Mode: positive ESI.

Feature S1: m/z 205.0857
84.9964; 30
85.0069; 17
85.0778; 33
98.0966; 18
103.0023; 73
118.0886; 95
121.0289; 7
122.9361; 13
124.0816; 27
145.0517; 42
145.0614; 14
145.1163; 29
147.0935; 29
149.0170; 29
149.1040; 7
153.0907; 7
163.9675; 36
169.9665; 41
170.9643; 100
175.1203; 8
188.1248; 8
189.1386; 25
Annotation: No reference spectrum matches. No formula scored well. Small ions: 98.0966 C6H12N+. Eluted at 5.1 min.

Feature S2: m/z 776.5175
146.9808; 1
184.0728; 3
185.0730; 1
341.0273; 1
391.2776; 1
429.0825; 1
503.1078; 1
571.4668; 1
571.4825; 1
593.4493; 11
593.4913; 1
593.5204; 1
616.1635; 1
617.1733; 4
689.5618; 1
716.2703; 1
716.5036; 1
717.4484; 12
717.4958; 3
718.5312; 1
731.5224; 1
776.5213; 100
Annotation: Likely the lipid PC 34:4 (C42H76NO8P, [M+Na]+). Estimated probability 0.87. Eluted at 5.5 min.
Fragment ions: 717.4484 C39H67NaO8P+; 776.5213 precursor

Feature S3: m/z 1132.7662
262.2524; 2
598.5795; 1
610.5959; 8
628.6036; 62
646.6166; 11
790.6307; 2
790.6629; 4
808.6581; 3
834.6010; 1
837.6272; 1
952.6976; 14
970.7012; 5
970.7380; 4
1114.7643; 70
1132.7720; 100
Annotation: Likely formula C60H109NO18 ([M+H]+, ion C60H110NO18+). Likely class: Sphingolipids. Estimated probability 0.89. Eluted at 7.0 min.
Fragment ions: 628.6036 C42H78NO2+; 646.6166 C42H80NO3+; 952.6976 C50H98NO15+; 1114.7643 C60H108NO17+; 1132.7720 precursor
Chance of each structure for C60H109NO18 [M+H]+: CCCCCCCCCC=CCCC=CC(O)C(COC1OC(CO)C(OC2OC(CO)C(OC3OC(CO)C(O)C(O)C3O)C(O)C2O)C(O)C1O)NC(=O)CCCCCCCCCCCC=CCCCCCCCCCC: 16%; CCC=CCCC=CCCC=CC(O)C(COC1OC(CO)C(OC2OC(CO)C(OC3OC(CO)C(O)C(O)C3O)C(O)C2O)C(O)C1O)NC(=O)CCCCCCCCCCCCCCCCCCCCCCCCCC: 7%; CC=CCCC=CCCC=CC(O)C(COC1OC(CO)C(OC2OC(CO)C(OC3OC(CO)C(O)C(O)C3O)C(O)C2O)C(O)C1O)NC(=O)CCCCCCCCCCCCCCCCCCCCCCCCCCC: 5%; not listed: 72%

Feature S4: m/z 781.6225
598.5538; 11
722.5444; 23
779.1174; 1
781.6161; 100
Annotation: Likely formula C43H87N2O6P ([M+Na]+, ion C43H87N2NaO6P+). Likely class: Sphingolipids. Estimated probability 0.95. Eluted at 7.1 min.
Fragment ions: 722.5444 C40H78NNaO6P+; 781.6161 precursor

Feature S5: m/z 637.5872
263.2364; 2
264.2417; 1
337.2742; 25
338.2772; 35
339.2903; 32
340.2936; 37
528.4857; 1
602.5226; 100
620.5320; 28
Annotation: Tentative composition C39H77N2O4+. Some main peaks are unassigned, so the spectrum may be mixed. Eluted at 7.6 min.

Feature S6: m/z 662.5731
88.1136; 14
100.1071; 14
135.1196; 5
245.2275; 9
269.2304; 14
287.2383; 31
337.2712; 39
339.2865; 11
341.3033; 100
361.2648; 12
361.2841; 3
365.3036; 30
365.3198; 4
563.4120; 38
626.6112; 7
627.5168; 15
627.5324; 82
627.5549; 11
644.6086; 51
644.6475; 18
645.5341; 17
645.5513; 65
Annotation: Ion formula C41H76NO5+; adduct and structure open. A better scan would help confirm this. Eluted at 8.1 min.

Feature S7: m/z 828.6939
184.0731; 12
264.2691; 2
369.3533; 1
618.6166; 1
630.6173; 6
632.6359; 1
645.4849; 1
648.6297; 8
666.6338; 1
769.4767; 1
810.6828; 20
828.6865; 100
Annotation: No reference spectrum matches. No formula scored well. Neutral losses: H2O to 810.6828, C6H12O6 to 648.6297. Eluted at 8.2 min.

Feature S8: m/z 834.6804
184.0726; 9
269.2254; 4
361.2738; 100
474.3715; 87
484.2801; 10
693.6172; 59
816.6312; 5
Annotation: Likely the lipid HexCer 42:1;O2 (C48H93NO8, [M+Na]+). This ion alone may not settle the call. Estimated probability 0.80. Eluted at 8.2 min.

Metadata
Organism or sample type: Homo sapiens
Study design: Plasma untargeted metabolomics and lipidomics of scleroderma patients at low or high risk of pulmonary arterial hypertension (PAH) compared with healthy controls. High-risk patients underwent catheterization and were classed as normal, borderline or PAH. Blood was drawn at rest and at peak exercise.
Treatment: peak exercise
Clinical group: scleroderma with PAH
Method: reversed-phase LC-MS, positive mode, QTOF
Material: plasma
Dataset: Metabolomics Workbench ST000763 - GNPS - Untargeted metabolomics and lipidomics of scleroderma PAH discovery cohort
